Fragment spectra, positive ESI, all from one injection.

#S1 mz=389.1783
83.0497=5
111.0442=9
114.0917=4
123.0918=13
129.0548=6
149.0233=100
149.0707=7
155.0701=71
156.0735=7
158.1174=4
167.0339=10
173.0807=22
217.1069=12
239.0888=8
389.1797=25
Tentatively 1,4,7,14,17-pentaoxacyclotricosane-8,13,18,23-tetrone, O=C1CCCCC(=O)OCCOC(=O)CCCCC(=O)OCCOCCO1 (C18H28O9, [M+H]+). Retention 143 s.
Peak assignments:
  389.1797 C18H29O9+ (precursor)
  217.1069 C10H17O5+
  167.0339 C8H7O4+
  149.0233 C8H5O3+
  129.0548 C6H9O3+
  111.0442 C6H7O2+
  83.0497 C5H7O+
Chance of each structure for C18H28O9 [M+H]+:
  1,4,7,14,17-pentaoxacyclotricosane-8,13,18,23-tetrone, O=C1CCCCC(=O)OCCOC(=O)CCCCC(=O)OCCOCCO1: 0.63
  something else: 0.37

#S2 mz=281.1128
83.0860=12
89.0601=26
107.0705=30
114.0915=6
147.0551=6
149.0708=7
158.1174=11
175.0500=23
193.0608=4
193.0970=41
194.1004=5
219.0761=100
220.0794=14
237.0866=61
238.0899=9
By mass alone: 107.0705 C4H11O3+, 89.0601 C4H9O2+, 83.0860 C6H11+. Ranked ion formulas (unconfirmed): C13H17N2O5+ (83% of fragment height). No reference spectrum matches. Retention 142 s.

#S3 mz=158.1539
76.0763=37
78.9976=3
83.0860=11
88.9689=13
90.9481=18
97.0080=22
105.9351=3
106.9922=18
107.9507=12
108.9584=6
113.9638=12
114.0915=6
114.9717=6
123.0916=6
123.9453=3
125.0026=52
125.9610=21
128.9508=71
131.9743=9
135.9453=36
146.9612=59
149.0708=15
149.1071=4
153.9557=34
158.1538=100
Ion C9H20NO+, likely [M+H]+ of C9H19NO; structure open. Much of the strong signal is not assigned to this ion. Retention 137 s.

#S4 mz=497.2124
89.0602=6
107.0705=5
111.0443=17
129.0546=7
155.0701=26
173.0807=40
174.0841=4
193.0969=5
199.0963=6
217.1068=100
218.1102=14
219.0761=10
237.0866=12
Probably not a sample metabolite as such: magnesium adduct ion, MgC17H37N4O9S+. This scan alone may not settle the call. Retention 144 s.

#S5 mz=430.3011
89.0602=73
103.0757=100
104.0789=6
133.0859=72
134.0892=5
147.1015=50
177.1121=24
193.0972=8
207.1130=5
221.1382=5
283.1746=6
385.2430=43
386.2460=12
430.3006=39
Neutral losses: C2H7N to 385.2430. By mass alone: 89.0602 C4H9O2+. Formula: undetermined. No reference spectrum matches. Retention 145 s.

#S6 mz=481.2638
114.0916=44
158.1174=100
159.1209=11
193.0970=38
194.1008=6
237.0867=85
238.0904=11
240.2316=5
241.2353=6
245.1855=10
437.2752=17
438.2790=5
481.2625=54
The ion is C20H42NaO11+. This ion alone may not settle the call. Retention 139 s.

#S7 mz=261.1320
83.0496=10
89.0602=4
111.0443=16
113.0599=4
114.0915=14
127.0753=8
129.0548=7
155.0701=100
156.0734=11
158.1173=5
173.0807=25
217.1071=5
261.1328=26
Probably not a sample metabolite as such: magnesium adduct ion, MgC12H19N3O2+. Retention 140 s.

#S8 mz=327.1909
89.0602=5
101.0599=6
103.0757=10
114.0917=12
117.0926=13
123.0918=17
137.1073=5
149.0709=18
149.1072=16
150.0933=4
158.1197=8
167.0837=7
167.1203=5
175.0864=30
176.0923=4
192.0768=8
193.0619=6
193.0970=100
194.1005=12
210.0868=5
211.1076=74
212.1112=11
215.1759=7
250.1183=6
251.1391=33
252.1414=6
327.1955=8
By mass alone: 117.0926 C6H13O2+, 89.0602 C4H9O2+. Ranked ion formulas (unconfirmed): C16H27N2O5+ (78% of fragment height). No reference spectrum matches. Retention 139 s.

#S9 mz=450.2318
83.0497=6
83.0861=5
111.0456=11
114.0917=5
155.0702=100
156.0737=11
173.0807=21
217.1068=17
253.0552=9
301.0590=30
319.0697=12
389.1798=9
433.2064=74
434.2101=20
Ion C20H36NO10+, likely [M+NH4]+ of C20H32O10; structure open. This scan alone may not settle the call. Retention 143 s.
Peak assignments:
  433.2064 C20H33O10+ loss of NH3
  389.1798 C18H29O9+ loss of C2H7NO
  253.0552 C8H13O9+
  217.1068 C10H17O5+
  111.0456 C6H7O2+
  83.0861 C6H11+
  83.0497 C5H7O+
Chance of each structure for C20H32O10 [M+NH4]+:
  1,4,7,14,17,20-hexaoxacyclohexacosane-8,13,21,26-tetrone, O=C1CCCCC(=O)OCCOCCOC(=O)CCCCC(=O)OCCOCCO1: 0.40
  something else: 0.60

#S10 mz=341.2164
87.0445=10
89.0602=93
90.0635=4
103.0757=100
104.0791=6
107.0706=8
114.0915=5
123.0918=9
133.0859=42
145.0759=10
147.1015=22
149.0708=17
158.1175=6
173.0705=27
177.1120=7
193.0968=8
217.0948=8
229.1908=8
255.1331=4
[M+H]+ of C15H32O8; a weak lead is COCCOCCOCCOCCOCCOCCOCCO or something close to it. Retention 138 s.
Peak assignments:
  177.1120 C8H17O4+
  147.1015 C7H15O3+
  133.0859 C6H13O3+
  107.0706 C4H11O3+
  103.0757 C5H11O2+
  89.0602 C4H9O2+
  87.0445 C4H7O2+
Chance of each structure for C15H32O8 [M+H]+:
  COCCOCCOCCOCCOCCOCCOCCO: 0.35
  something else: 0.65

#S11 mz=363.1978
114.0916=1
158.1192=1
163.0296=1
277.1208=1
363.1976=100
Best ion formula, uncertain: C15H32NaO8+. This ion alone may not settle the call. Retention 139 s.

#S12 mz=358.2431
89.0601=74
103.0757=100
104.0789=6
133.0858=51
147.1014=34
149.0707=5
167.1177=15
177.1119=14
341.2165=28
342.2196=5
[M+NH4]+ of C15H32O8, probably COCCOCCOCCOCCOCCOCCOCCO. Likely class: Organooxygen compounds. Retention 135 s.
Peak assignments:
  341.2165 C15H33O8+ loss of NH3
  177.1119 C8H17O4+
  147.1014 C7H15O3+ (piece *CCOCCOCCOC)
  133.0858 C6H13O3+
  103.0757 C5H11O2+ (piece *CCOCCOC)
  89.0601 C4H9O2+
Chance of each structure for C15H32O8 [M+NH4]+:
  COCCOCCOCCOCCOCCOCCOCCO: 0.76
  something else: 0.24

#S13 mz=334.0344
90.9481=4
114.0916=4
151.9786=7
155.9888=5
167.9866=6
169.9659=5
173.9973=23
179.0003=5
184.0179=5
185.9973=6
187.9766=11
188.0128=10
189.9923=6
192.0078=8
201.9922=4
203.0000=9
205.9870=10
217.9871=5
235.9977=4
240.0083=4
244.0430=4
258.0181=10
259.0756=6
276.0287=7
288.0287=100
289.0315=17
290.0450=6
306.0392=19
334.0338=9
Probably not a sample metabolite as such: iron adduct ion, FeC11H18O8+. Retention 143 s.

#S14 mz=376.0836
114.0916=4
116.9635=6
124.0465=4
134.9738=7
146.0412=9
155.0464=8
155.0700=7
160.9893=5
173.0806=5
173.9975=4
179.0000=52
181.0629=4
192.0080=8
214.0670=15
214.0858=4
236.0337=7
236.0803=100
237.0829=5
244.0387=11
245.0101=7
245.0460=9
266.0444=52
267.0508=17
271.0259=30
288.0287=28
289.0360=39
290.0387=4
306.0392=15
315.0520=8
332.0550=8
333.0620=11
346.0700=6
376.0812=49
Neutral losses: C5H8O4 to 244.0387. Ranked ion formulas (unconfirmed): C16H19NNaO6S+ (100% of fragment height). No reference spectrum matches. Retention 143 s.

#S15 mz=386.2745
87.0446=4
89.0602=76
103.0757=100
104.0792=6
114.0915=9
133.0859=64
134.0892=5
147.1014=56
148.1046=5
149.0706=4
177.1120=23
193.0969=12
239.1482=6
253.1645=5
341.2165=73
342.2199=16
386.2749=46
Best ion formula, uncertain: C17H40NO8+. Retention 135 s.
Peak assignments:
  386.2749 C17H40NO8+ (precursor)
  341.2165 C15H33O8+ loss of C2H7N
  253.1645 C11H25O6+
  239.1482 C10H23O6+
  177.1120 C8H17O4+
  147.1014 C7H15O3+
  133.0859 C6H13O3+
  103.0757 C5H11O2+
  89.0602 C4H9O2+
  87.0446 C4H7O2+

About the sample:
Organism: Homo sapiens
Acquired on: Q Exactive
Study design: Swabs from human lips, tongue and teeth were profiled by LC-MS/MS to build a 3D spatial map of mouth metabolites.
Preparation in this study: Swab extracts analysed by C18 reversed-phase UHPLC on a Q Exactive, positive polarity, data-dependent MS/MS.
Method: C18 RP-UHPLC, Q Exactive, positive mode
Material: mouth swab
Project: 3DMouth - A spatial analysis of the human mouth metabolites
Keywords: Human, Swab, Mouth, Teeth
